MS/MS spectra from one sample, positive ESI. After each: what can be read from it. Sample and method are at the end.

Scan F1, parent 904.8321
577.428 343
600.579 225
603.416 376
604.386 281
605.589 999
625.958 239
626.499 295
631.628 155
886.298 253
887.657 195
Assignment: Tentative composition C57H110NO6+. Retention time: 5.7 min.

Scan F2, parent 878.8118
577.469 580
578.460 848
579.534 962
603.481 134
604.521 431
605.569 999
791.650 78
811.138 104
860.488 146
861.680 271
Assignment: Tentative composition C55H108NO6+. Some main peaks are unassigned, so the spectrum may be mixed. Retention time: 6.2 min.

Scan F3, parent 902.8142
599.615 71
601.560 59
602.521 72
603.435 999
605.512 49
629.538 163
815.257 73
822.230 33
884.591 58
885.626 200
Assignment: Tentative composition C57H108NO6+. Some main peaks are unassigned, so the spectrum may be mixed. Retention time: 5.9 min.

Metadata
Species: Mus musculus
MS platform: LTQ-FT Thermo Scientific
Study design: Lipid droplets were isolated from hepatocytes of mice that were fed normal chow, fasted, or fed a high-fat diet. Lipidomic profiles of triacylglycerols and phospholipids were compared to see how nutritional stress changes the lipid droplet lipidome.
Material: hepatocyte lipid droplets
Genotype: wild type
Treatment: fed high-fat diet
Method: phospholipid positive mode LC-MS, FT-ICR
Project: MetaboLights MTBLS26 - GNPS Lipidomic analysis of lipid droplets from murine hepatocytes reveals distinct signatures for nutritional stress.
Accession: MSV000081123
